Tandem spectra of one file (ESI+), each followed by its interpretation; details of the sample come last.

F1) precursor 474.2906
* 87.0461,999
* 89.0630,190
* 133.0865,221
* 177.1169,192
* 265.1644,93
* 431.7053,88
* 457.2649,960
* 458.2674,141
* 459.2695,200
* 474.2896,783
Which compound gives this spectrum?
Ion formula probably C20H44NO11+. This scan alone may not settle the call. It comes off at 190 s.

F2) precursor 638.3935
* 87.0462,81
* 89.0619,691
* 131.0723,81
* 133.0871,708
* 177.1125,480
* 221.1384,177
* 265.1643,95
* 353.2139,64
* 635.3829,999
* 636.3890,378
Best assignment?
Ion formula probably C27H60NO15+. This scan alone may not settle the call. Much of the strong signal is not assigned to this ion. It comes off at 191 s.

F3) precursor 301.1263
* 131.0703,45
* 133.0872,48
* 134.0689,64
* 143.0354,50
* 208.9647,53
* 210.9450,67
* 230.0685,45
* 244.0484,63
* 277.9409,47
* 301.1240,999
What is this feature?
Ion formula probably C12H22NaO7+. Another ion of the same compound would help confirm this. It comes off at 158 s.

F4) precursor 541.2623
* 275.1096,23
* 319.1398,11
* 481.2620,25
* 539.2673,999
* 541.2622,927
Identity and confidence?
Ion formula probably C22H46KO12+. This scan alone may not settle the call. It comes off at 178 s.

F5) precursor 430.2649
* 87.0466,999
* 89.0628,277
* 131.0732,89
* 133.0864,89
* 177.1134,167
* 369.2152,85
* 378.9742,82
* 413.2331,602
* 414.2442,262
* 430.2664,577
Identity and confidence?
Not annotated. It comes off at 185 s.

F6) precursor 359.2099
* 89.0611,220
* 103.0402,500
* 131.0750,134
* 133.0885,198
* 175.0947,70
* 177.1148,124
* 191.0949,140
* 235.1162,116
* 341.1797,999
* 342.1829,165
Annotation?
Probably not a sample metabolite as such: magnesium adduct ion, MgC17H35O4S+. It comes off at 156 s.

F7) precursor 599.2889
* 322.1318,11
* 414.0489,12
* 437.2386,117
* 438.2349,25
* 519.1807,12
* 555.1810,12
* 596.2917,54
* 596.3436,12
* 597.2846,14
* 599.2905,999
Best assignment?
Ion formula probably C24H48NaO15+. Another ion of the same compound would help confirm this. It comes off at 159 s.

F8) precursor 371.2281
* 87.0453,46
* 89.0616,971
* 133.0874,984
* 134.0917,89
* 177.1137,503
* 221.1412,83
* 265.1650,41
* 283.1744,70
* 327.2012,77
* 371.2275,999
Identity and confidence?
Composition C16H35O9+; not identified further. This scan alone may not settle the call. Much of the strong signal is not assigned to this ion. It comes off at 160 s.

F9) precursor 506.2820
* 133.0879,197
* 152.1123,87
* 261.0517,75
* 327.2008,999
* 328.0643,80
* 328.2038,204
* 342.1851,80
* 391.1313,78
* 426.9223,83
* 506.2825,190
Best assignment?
C20H44NO13+; most likely C20H40O13 as [M+NH4]+. No structure assigned. Likely class: Organooxygen compounds. This scan alone may not settle the call. It comes off at 148 s.
Annotated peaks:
  327.2008 C14H31O8+
  506.2825 C20H44NO13+ (precursor)
Candidates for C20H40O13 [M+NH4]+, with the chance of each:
  OCCOCCOCCOCCOCCOCCOCCOC1OC(CO)C(O)C(O)C1O (in silico) 16%
  other 84%

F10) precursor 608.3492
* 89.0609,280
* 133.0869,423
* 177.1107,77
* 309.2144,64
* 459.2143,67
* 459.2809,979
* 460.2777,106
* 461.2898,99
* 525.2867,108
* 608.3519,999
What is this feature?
C25H54NO15+; most likely C25H50O15 as [M+NH4]+. No structure assigned. This scan alone may not settle the call. It comes off at 170 s.
Annotated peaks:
  177.1107 C8H17O4+
  459.2809 C20H43O11+
  525.2867 C24H45O12+ (loss of CH9NO3)
  608.3519 C25H54NO15+ (precursor)
Candidates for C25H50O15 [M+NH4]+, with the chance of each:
  OCCOCCOCCOCCOCCOCCOCCOCCOCCOCCOC1OCC(O)C(O)C1O (in silico) 9%
  OCCOCCOCCOCCOCCOCCOCCOCCOCCOCCOC1OC(CO)C(O)C1O (in silico) 4%
  O=C(O)OCCOCCOCCOCCOCCOCCOCCOCCOCCOCCOCCOCCO 3%
  other 84%

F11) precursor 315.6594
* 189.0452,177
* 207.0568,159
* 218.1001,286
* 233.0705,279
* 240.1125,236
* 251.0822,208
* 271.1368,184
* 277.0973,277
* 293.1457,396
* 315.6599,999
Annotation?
Unassigned. It comes off at 187 s.

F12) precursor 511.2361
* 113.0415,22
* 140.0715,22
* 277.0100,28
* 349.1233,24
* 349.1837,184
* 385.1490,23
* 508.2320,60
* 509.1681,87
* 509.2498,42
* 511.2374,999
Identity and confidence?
Ion formula probably C20H40NaO13+. Another ion of the same compound would help confirm this. It comes off at 148 s.

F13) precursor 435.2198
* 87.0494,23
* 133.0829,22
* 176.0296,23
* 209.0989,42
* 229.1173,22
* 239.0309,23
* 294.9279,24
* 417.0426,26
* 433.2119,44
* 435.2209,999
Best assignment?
Ion formula probably C18H36NaO10+. Another ion of the same compound would help confirm this. It comes off at 184 s.

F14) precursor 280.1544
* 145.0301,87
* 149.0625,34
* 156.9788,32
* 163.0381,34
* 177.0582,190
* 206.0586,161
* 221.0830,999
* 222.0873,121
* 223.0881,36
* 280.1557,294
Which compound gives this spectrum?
Ion formula probably C15H22NO4+. This scan alone may not settle the call. It comes off at 166 s.

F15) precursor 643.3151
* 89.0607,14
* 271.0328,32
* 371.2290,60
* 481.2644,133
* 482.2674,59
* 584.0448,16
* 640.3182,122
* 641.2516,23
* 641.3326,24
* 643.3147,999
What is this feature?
Ion formula probably C26H52NaO16+. This scan alone may not settle the call. It comes off at 165 s.

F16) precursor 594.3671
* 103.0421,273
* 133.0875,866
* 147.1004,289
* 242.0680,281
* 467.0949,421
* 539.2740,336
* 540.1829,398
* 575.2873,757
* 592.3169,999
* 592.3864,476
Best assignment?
Ion formula probably C25H56NO14+. This scan alone may not settle the call. Much of the strong signal is not assigned to this ion. It comes off at 185 s.

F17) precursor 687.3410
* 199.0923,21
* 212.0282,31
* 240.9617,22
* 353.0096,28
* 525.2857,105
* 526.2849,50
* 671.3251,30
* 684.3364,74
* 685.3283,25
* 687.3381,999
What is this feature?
Ion formula probably C28H56NaO17+. This scan alone may not settle the call. It comes off at 171 s.

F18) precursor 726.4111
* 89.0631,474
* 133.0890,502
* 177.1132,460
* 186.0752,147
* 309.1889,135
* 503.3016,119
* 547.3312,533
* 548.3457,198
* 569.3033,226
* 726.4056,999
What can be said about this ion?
Ion formula probably C30H64NO18+. It comes off at 174 s.

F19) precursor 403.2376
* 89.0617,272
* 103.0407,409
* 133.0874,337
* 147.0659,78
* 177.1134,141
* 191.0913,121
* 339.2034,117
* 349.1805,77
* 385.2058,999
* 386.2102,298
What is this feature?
Probably not a sample metabolite as such: magnesium adduct ion, MgC14H36N4O6Na+. It comes off at 163 s.

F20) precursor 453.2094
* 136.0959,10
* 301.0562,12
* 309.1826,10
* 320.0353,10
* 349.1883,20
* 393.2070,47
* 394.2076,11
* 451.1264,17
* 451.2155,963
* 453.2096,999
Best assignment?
Ion formula probably C24H31F2O6+. This scan alone may not settle the call. It comes off at 167 s.

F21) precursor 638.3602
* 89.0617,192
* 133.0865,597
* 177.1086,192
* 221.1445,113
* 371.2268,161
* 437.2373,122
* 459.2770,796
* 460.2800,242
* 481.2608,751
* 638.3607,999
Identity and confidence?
Composition C26H56NO16+; not identified further. This scan alone may not settle the call. It comes off at 165 s.

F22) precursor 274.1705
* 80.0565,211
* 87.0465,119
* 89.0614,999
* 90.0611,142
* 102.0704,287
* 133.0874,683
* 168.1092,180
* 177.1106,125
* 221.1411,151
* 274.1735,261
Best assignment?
Ion formula probably C12H26NaO5+. The selected precursor is its M+1 isotope peak. It comes off at 183 s.

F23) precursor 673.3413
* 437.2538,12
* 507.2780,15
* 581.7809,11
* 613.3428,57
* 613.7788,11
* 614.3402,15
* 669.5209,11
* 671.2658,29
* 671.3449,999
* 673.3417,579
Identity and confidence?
Ion formula probably C28H58KO15+. Another ion of the same compound would help confirm this. Much of the strong signal is not assigned to this ion. It comes off at 192 s.

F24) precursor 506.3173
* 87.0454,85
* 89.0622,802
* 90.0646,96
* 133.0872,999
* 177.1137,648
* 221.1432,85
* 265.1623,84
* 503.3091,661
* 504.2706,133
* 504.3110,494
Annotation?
Composition C21H48NO12+; not identified further. This scan alone may not settle the call. Much of the strong signal is not assigned to this ion. It comes off at 176 s.

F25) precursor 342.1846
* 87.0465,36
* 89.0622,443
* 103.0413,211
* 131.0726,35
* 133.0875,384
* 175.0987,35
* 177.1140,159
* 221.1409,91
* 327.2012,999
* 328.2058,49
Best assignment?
Probably not a sample metabolite as such: magnesium adduct ion, MgC18H28N3S+. It comes off at 155 s.

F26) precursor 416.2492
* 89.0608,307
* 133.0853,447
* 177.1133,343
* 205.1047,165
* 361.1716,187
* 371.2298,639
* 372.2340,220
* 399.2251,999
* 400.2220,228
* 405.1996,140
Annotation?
Ion formula probably C17H38NO10+. Another ion of the same compound would help confirm this. It comes off at 176 s.

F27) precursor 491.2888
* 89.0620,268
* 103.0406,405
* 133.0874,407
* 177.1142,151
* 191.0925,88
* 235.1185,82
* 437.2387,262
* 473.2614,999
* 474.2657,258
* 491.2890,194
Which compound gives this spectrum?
Ion formula probably C28H44O5P+. The call may need more than this one scan. Much of the strong signal is not assigned to this ion. It comes off at 174 s.

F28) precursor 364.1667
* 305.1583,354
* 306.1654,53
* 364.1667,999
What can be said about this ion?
Ion formula probably C21H22N3O3+. This scan alone may not settle the call. It comes off at 155 s.

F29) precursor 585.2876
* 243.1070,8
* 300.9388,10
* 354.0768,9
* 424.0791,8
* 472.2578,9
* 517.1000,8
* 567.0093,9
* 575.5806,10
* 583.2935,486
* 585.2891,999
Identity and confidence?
Ion formula probably C24H50KO13+. This scan alone may not settle the call. It comes off at 182 s.

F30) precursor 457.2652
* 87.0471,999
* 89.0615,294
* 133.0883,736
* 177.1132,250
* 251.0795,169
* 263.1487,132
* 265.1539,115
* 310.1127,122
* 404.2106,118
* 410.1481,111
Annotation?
Ion formula probably C20H41O11+. This scan alone may not settle the call. Much of the strong signal is not assigned to this ion. It comes off at 191 s.

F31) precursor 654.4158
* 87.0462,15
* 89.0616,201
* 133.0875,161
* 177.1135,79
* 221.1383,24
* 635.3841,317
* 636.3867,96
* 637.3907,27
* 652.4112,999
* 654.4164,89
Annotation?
[M+NH4]+ of C28H58O15; best candidate, uncertain: HO-PEG14-OH, OCCOCCOCCOCCOCCOCCOCCOCCOCCOCCOCCOCCOCCOCCO. The selected precursor is its M+2 isotope peak. It comes off at 192 s.

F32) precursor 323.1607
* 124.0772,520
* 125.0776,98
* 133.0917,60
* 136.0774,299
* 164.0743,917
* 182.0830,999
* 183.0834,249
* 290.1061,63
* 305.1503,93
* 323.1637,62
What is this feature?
Ion formula probably C16H23N2O5+. This scan alone may not settle the call. It comes off at 177 s.

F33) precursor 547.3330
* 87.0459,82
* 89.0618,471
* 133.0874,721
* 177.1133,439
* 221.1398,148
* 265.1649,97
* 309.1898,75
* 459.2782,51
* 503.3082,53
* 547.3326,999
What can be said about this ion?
Ion formula probably C24H51O13+. This scan alone may not settle the call. It comes off at 184 s.

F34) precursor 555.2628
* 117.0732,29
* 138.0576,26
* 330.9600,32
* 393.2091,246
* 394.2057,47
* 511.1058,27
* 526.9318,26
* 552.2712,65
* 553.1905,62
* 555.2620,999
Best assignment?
Composition C22H44NaO14+; not identified further. Another ion of the same compound would help confirm this. It comes off at 156 s.

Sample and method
Organism: Homo sapiens
Acquired on: maXis
Preparation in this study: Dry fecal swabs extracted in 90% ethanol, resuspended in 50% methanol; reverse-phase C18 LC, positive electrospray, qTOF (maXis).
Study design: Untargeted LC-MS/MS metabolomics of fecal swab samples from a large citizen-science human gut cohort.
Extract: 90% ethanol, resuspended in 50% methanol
Clinical group: unhealthy (not otherwise specified)
Material: feces
Dataset: AmericanGut3K dataset
Tags: Fecal
